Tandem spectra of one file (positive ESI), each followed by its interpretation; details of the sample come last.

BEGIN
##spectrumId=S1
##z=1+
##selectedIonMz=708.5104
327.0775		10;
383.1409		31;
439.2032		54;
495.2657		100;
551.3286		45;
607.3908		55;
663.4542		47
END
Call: Neutral losses: C2H7N to 663.4542. Candidate ion formulas, none certain: C44H71NO4P+ 0.14. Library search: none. It comes off at 607 s.

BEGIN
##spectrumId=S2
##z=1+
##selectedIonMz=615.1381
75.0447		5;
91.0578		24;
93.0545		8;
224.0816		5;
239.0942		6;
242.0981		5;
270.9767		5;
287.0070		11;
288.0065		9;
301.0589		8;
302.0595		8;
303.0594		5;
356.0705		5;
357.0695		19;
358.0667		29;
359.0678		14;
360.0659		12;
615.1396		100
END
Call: Low-mass fragments fit 93.0545 C3H9O3+, 75.0447 C3H7O2+. No formula scored well. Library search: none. It comes off at 609 s.

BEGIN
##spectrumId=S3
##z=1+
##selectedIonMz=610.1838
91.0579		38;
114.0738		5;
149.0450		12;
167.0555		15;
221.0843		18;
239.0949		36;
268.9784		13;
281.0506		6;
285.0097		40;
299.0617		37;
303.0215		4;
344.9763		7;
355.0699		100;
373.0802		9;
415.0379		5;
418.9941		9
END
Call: Reads as siloxane background ion. Confidence 0.95. It comes off at 612 s.

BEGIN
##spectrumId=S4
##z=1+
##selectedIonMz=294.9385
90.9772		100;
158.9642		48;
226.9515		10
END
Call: Reads as inorganic or metal-containing ion. Confidence 0.80. It comes off at 612 s.

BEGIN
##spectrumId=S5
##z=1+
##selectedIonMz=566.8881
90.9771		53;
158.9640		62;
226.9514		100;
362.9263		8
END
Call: Reads as inorganic or metal-containing ion. Confidence 0.80. It comes off at 616 s.

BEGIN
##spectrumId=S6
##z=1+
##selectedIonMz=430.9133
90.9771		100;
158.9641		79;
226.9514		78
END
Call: Likely salt cluster ion: C6H6O12Na7+. Confidence 0.84. It comes off at 617 s.

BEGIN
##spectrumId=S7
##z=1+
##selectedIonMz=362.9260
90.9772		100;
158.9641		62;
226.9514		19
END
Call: Reads as inorganic or metal-containing ion. Confidence 0.80. It comes off at 624 s.

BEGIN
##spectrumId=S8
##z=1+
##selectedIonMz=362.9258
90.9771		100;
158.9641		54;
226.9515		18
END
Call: Reads as inorganic or metal-containing ion. Confidence 0.80. It comes off at 629 s.

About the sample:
Organism: Mus musculus
Acquired on: Q Exactive
Study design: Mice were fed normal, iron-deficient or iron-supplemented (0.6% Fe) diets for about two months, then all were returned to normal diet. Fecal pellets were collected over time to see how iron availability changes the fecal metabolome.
This injection: material: feces; extract: methanol-water (4:1); time: day 54; treatment: iron-deficient diet; method: C18 reverse phase, ESI positive, Q Exactive, microflow; health: healthy
Dataset: 09182020 Mouse diet study microflow
Keywords: feeding study, iron overload, iron deficiency, metals, iron
MassIVE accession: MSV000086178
